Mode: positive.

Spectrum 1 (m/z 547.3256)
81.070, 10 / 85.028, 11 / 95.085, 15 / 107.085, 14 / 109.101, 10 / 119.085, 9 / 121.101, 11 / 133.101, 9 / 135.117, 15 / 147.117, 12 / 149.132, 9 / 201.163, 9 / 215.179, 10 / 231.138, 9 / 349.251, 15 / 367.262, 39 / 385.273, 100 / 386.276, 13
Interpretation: Ion C31H47O8+, likely [M+H]+ of C31H46O8; structure open. Estimated probability 0.85. RT = 4.9 min.
Peaks:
- 81.070 C6H9+
- 85.028 C4H5O2+
- 95.085 C7H11+
- 107.085 C8H11+
- 109.101 C8H13+
- 119.085 C9H11+
- 133.101 C10H13+
- 135.117 C10H15+
- 147.117 C11H15+
- 149.132 C11H17+
- 201.163 C15H21+
- 215.179 C16H23+
- 231.138 C15H19O2+
- 349.251 C25H33O+ (loss of C6H14O7)
- 367.262 C25H35O2+ (loss of C6H12O6)
- 385.273 C25H37O3+ (loss of C6H10O5)

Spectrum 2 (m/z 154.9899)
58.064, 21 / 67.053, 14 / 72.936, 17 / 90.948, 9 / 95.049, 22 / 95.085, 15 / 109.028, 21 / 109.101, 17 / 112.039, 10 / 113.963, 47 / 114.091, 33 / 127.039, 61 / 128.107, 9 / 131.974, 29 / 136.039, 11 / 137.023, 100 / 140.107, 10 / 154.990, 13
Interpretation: Reads as iron adduct ion (FeC4H7N2O+). A better scan would help confirm this. Estimated probability 0.91. RT = 5.0 min

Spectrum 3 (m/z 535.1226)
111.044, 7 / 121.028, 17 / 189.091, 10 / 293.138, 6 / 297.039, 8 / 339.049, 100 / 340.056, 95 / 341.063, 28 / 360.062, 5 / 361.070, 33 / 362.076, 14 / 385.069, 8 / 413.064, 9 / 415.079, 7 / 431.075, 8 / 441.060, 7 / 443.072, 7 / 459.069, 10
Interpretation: Ion formula probably C28H23O11+. A better scan would help confirm this. Estimated probability 0.64. RT = 4.7 min.
Peaks:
- 111.044 C6H7O2+
- 121.028 C7H5O2+
- 189.091 C12H13O2+
- 297.039 C16H9O6+
- 339.049 C18H11O7+ (loss of C10H12O4)
- 340.056 C18H12O7+•
- 361.070 C21H13O6+ (loss of C7H10O5)
- 385.069 C23H13O6+ (loss of C5H10O5)
- 413.064 C24H13O7+ (loss of C4H10O4)
- 431.075 C24H15O8+ (loss of C4H8O3)
- 441.060 C25H13O8+ (loss of C3H10O3)
- 459.069 C25H15O9+ (loss of C3H8O2)

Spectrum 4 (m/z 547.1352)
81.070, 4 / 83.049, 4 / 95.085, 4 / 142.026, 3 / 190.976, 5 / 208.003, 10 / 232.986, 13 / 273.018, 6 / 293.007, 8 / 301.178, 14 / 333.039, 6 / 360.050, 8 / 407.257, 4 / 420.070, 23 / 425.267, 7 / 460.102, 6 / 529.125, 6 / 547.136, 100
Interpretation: Losses from the precursor: H2O to 529.125. Low-mass fragments fit 95.085 C7H11+, 83.049 C5H7O+, 81.070 C6H9+. RT = 4.9 min

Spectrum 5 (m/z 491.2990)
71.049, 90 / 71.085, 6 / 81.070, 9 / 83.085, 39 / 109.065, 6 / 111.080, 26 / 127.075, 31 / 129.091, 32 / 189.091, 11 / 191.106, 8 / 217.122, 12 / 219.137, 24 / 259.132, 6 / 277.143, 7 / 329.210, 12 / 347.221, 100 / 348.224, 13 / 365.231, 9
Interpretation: Ion formula probably C28H43O7+. Estimated probability 0.81. RT = 4.7 min.
Peaks:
- 71.049 C4H7O+
- 71.085 C5H11+
- 81.070 C6H9+
- 83.085 C6H11+
- 109.065 C7H9O+
- 111.080 C7H11O+
- 127.075 C7H11O2+
- 129.091 C7H13O2+
- 189.091 C12H13O2+
- 191.106 C12H15O2+
- 217.122 C14H17O2+
- 219.137 C14H19O2+
- 259.132 C16H19O3+
- 277.143 C16H21O4+
- 329.210 C21H29O3+ (loss of C7H14O4)
- 347.221 C21H31O4+ (loss of C7H12O3)
- 365.231 C21H33O5+ (loss of C7H10O2)

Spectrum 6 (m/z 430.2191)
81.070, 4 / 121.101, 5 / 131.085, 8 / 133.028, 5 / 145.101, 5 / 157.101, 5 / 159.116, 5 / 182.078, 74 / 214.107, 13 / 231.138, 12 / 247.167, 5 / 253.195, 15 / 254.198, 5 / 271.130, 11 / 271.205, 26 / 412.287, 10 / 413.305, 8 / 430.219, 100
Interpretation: Tentatively Berkedrimane B, CC(=O)NC(C(=O)OC1CCC(C)(C)C2CC=C3C(=O)OCC3(O)C12C)C(C)C or a related isomer (C22H33NO6, [M+Na]+). Estimated probability 0.55. RT = 5.0 min.
Possible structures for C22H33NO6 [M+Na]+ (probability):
- Berkedrimane B, CC(=O)NC(C(=O)OC1CCC(C)(C)C2CC=C3C(=O)OCC3(O)C12C)C(C)C: 0.20
- Minioluteumide E, CC(=O)NC(C(=O)OC1CC2C(C)(C)CCC(O)C2(C)C2=C1C(=O)OC2)C(C)C: 0.04
- Minioluteumide D, CC(=O)NC(C(=O)OC1CCC(C)(C)C2CC(O)C3=C(COC3=O)C12C)C(C)C: 0.03
- other: 0.73
Peaks:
- 81.070 C6H9+
- 131.085 C10H11+
- 133.028 C8H5O2+
- 145.101 C11H13+
- 157.101 C12H13+
- 159.116 C12H15+
- 182.078 C7H13NNaO3+
- 214.107 C10H16NO4+
- 231.138 C15H19O2+ (loss of C7H14NNaO4)
- 247.167 C14H24NaO2+ (loss of C8H9NO4)
- 253.195 C19H25+ (loss of C3H8NNaO6)
- 271.130 C15H20NaO3+ (loss of C7H13NO3)
- 271.205 C19H27O+ (loss of C3H6NNaO5)
- 430.219 precursor

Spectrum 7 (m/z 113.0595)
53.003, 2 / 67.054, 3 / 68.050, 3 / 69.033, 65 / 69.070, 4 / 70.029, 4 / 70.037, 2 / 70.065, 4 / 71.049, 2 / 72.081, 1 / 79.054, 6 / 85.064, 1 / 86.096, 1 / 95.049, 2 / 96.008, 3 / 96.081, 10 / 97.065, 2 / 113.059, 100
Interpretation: [M+H-H2O]+ of C6H10O3; best candidate, uncertain: (Hydroxyethyl)methacrylate, C=C(C)C(=O)OCCO. Estimated probability 0.67. RT = 4.9 min.
Possible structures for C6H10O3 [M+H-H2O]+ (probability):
- (Hydroxyethyl)methacrylate, C=C(C)C(=O)OCCO: 0.67
- other: 0.33
Peaks:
- 67.054 C5H7+ (loss of CH2O2)
- 69.033 C4H5O+ (loss of C2H4O)
- 69.070 C5H9+ (loss of CO2)
- 113.059 precursor

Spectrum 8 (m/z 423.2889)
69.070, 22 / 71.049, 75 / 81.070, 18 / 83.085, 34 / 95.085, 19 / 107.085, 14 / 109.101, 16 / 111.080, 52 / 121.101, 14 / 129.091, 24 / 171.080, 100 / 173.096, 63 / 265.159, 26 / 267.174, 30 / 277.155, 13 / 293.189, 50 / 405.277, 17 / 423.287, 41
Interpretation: Ion formula probably C28H39O3+. A better scan would help confirm this. Estimated probability 0.73. RT = 4.9 min.
Peaks:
- 69.070 C5H9+
- 71.049 C4H7O+
- 81.070 C6H9+
- 83.085 C6H11+
- 95.085 C7H11+
- 107.085 C8H11+
- 109.101 C8H13+
- 111.080 C7H11O+
- 129.091 C7H13O2+
- 171.080 C12H11O+
- 173.096 C12H13O+
- 265.159 C19H21O+ (loss of C9H18O2)
- 267.174 C19H23O+ (loss of C9H16O2)
- 293.189 C21H25O+ (loss of C7H14O2)
- 405.277 C28H37O2+ (loss of H2O)
- 423.287 precursor

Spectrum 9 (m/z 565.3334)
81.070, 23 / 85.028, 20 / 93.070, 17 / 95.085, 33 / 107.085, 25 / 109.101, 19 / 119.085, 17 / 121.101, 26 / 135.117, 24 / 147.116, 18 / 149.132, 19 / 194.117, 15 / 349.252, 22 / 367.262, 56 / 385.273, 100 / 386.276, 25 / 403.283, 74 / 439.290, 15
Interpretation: Low-mass fragments fit 149.132 C11H17+, 147.116 C11H15+, 135.117 C10H15+, 119.085 C9H11+, 109.101 C8H13+, 107.085 C8H11+, 95.085 C7H11+, 93.070 C7H9+, 85.028 C4H5O2+, 81.070 C6H9+. RT = 4.9 min

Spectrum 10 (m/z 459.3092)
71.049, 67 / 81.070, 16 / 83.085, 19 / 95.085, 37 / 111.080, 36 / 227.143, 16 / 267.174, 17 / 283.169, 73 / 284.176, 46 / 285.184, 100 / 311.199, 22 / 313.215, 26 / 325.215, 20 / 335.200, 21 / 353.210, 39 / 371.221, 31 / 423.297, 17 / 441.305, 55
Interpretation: Formula candidates: C28H43O5+, score 0.67. Assuming C28H43O5+: fragment formulas: 371.221 C23H31O4+, 325.215 C22H29O2+, 313.215 C21H29O2+, 311.199 C21H27O2+, 285.184 C19H25O2+, 283.169 C19H23O2+, 267.174 C19H23O+, 227.143 C16H19O+, 111.080 C7H11O+, 95.085 C7H11+, 83.085 C6H11+, 81.070 C6H9+, 71.049 C4H7O+. RT = 4.8 min

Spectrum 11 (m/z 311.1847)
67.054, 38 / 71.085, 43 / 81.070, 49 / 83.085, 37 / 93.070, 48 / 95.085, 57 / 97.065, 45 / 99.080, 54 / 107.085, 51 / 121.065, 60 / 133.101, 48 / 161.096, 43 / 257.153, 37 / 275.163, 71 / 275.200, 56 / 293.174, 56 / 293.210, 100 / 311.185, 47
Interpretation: Ion formula probably C17H27O5+. Estimated probability 0.78. RT = 4.9 min.
Peaks:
- 67.054 C5H7+
- 71.085 C5H11+
- 81.070 C6H9+
- 83.085 C6H11+
- 93.070 C7H9+
- 95.085 C7H11+
- 97.065 C6H9O+
- 99.080 C6H11O+
- 107.085 C8H11+
- 121.065 C8H9O+ (loss of C9H18O4)
- 133.101 C10H13+ (loss of C7H14O5)
- 161.096 C11H13O+ (loss of C6H14O4)
- 257.153 C17H21O2+ (loss of 3 H2O)
- 275.163 C17H23O3+ (loss of 2 H2O)
- 293.174 C17H25O4+ (loss of H2O)
- 311.185 precursor

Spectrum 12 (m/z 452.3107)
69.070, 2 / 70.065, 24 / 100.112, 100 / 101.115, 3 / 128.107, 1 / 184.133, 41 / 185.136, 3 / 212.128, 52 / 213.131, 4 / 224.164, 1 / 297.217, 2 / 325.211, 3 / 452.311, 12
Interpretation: Ion C24H42N3O5+, likely [M+H]+ of C24H41N3O5; structure open. Likely class: Peptidomimetics. Estimated probability 0.81. RT = 4.8 min.
Peaks:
- 70.065 C4H8N+
- 100.112 C6H14N+
- 184.133 C10H18NO2+
- 212.128 C11H18NO3+
- 452.311 precursor

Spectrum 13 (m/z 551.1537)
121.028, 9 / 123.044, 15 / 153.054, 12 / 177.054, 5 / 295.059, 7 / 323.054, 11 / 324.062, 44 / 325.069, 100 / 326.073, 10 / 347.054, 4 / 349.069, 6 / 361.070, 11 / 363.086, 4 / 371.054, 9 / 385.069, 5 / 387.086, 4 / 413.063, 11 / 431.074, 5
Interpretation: Ion C29H27O11+, likely [M+H]+ of C29H26O11; structure open. Estimated probability 0.79. RT = 4.8 min.
Peaks:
- 121.028 C7H5O2+
- 123.044 C7H7O2+
- 153.054 C8H9O3+
- 177.054 C10H9O3+
- 295.059 C17H11O5+
- 323.054 C18H11O6+
- 324.062 C18H12O6+•
- 325.069 C18H13O6+
- 349.069 C20H13O6+
- 361.070 C21H13O6+ (loss of C8H14O5)
- 385.069 C23H13O6+ (loss of C6H14O5)
- 431.074 C24H15O8+ (loss of C5H12O3)

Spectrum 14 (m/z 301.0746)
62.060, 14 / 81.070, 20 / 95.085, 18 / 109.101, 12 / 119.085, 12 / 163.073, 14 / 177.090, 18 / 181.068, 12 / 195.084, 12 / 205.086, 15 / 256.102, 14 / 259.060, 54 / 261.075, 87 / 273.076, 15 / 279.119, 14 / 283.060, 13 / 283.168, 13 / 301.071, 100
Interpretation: Low-mass fragments fit 119.085 C9H11+, 109.101 C8H13+, 95.085 C7H11+, 81.070 C6H9+, 62.060 C2H8NO+. RT = 5.0 min

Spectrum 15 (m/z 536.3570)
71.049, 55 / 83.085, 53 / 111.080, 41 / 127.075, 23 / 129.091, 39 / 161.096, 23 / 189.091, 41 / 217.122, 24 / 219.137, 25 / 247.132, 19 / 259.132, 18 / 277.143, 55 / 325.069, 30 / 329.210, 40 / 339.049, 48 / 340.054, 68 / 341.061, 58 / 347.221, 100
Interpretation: Ion formula probably C30H50NO7+. Estimated probability 0.56. RT = 4.8 min.
Peaks:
- 71.049 C4H7O+
- 83.085 C6H11+
- 111.080 C7H11O+
- 127.075 C7H11O2+
- 129.091 C7H13O2+
- 161.096 C11H13O+
- 189.091 C12H13O2+
- 217.122 C14H17O2+
- 219.137 C14H19O2+
- 247.132 C15H19O3+
- 259.132 C16H19O3+
- 277.143 C16H21O4+
- 329.210 C21H29O3+
- 347.221 C21H31O4+ (loss of C9H19NO3)

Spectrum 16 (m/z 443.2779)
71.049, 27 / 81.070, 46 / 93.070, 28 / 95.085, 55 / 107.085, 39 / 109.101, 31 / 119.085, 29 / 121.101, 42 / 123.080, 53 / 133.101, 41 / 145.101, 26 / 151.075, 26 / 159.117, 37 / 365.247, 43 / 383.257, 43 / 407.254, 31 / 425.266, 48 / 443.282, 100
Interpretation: Losses from the precursor: C2H4O2 to 383.257. Low-mass fragments fit 159.117 C12H15+, 145.101 C11H13+, 133.101 C10H13+, 123.080 C8H11O+, 119.085 C9H11+, 109.101 C8H13+, 107.085 C8H11+, 95.085 C7H11+, 93.070 C7H9+, 81.070 C6H9+, 71.049 C4H7O+. RT = 4.7 min

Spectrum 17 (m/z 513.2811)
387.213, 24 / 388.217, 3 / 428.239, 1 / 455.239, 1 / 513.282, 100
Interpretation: Ion formula probably C28H42NaO7+. Estimated probability 0.83. RT = 5.0 min.
Peaks:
- 387.213 C21H32NaO5+ (loss of C7H10O2)
- 513.282 precursor

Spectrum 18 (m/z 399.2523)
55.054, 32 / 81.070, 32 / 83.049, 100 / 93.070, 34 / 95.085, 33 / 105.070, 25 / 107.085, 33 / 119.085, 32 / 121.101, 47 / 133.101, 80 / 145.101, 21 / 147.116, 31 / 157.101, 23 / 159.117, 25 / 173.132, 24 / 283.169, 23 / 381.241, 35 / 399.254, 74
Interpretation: Losses from the precursor: H2O to 381.241. Low-mass fragments fit 173.132 C13H17+, 159.117 C12H15+, 157.101 C12H13+, 147.116 C11H15+, 145.101 C11H13+, 133.101 C10H13+, 119.085 C9H11+, 107.085 C8H11+, 105.070 C8H9+, 95.085 C7H11+, 93.070 C7H9+, 83.049 C5H7O+, 81.070 C6H9+, 55.054 C4H7+. RT = 4.8 min

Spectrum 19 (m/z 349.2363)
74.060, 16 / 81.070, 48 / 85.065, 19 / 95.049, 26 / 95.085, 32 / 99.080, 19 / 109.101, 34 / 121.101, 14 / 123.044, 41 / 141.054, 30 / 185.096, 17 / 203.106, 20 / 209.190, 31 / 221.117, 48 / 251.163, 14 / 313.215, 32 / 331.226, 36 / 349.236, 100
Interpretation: Ion C21H33O4+, likely [M+H]+ of C21H32O4; structure open. Likely class: Prenol lipids. Estimated probability 0.81. RT = 4.8 min.
Peaks:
- 81.070 C6H9+
- 85.065 C5H9O+
- 95.049 C6H7O+
- 95.085 C7H11+
- 99.080 C6H11O+
- 109.101 C8H13+
- 123.044 C7H7O2+
- 141.054 C7H9O3+
- 185.096 C13H13O+ (loss of C8H20O3)
- 203.106 C13H15O2+ (loss of C8H18O2)
- 209.190 C14H25O+ (loss of C7H8O3)
- 221.117 C13H17O3+ (loss of C8H16O)
- 251.163 C15H23O3+ (loss of C6H10O)
- 313.215 C21H29O2+ (loss of 2 H2O)
- 331.226 C21H31O3+ (loss of H2O)
- 349.236 precursor

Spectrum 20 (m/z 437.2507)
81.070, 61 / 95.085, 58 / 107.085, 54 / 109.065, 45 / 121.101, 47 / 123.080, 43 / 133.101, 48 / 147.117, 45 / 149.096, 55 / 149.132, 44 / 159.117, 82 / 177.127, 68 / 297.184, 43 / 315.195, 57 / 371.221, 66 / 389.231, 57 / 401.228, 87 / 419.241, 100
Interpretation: Losses from the precursor: H2O to 419.241. Low-mass fragments fit 159.117 C12H15+, 149.132 C11H17+, 149.096 C10H13O+, 147.117 C11H15+, 133.101 C10H13+, 123.080 C8H11O+, 109.065 C7H9O+, 107.085 C8H11+, 95.085 C7H11+, 81.070 C6H9+. RT = 5.0 min

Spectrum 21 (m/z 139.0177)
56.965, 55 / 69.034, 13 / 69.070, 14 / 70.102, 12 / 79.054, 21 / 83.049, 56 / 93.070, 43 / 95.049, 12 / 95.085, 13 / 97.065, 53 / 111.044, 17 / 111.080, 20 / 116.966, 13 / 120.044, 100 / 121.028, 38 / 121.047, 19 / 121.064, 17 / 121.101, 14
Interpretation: Reads as calcium adduct ion (CaC4H7N2O+). A better scan would help confirm this. Estimated probability 0.77. RT = 4.7 min

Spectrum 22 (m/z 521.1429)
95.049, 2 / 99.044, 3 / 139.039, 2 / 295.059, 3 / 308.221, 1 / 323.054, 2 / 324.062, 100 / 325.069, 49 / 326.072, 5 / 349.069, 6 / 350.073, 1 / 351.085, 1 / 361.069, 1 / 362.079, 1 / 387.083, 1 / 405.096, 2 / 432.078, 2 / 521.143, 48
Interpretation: Ion formula probably C28H25O10+. A better scan would help confirm this. Estimated probability 0.77. RT = 4.8 min.
Peaks:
- 324.062 C18H12O6+•
- 349.069 C20H13O6+ (loss of C8H12O4)
- 521.143 precursor

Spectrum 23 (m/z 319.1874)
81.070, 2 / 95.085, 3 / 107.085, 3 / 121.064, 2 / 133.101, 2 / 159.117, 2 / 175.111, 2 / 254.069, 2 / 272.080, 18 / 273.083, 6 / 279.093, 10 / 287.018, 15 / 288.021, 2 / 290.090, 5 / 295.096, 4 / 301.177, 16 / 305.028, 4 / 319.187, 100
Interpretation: Ion formula probably C17H28NaO4+. This ion alone may not settle the call. RT = 5.0 min

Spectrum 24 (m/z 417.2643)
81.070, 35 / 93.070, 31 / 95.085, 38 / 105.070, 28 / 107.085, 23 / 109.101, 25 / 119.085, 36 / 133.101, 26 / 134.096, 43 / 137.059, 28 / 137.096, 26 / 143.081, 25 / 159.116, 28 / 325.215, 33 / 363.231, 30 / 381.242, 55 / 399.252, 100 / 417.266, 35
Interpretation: Ion formula probably C25H37O5+. A better scan would help confirm this. Estimated probability 0.82. RT = 4.9 min.
Peaks:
- 81.070 C6H9+
- 93.070 C7H9+
- 95.085 C7H11+
- 105.070 C8H9+
- 107.085 C8H11+
- 109.101 C8H13+
- 119.085 C9H11+
- 133.101 C10H13+
- 137.059 C8H9O2+
- 137.096 C9H13O+
- 159.116 C12H15+
- 325.215 C22H29O2+ (loss of C3H8O3)
- 363.231 C25H31O2+ (loss of 3 H2O)
- 381.242 C25H33O3+ (loss of 2 H2O)
- 399.252 C25H35O4+ (loss of H2O)
- 417.266 precursor

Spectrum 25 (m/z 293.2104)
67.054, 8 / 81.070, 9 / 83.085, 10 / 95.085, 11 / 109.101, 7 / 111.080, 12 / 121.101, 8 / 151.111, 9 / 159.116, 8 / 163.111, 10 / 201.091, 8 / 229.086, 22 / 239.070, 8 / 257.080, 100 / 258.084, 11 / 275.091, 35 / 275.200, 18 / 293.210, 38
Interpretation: Ion formula C18H29O3+; adduct and structure open. Much of the strong signal is not assigned to this ion. RT = 4.8 min

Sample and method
Organism or sample type: Alternaria
MS platform: Q Exactive
This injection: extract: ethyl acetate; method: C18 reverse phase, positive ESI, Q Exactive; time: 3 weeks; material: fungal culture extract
Study: Chemical and Genetic Fungal Diversity
Keywords: LCMS, ALTERNARIA
Repository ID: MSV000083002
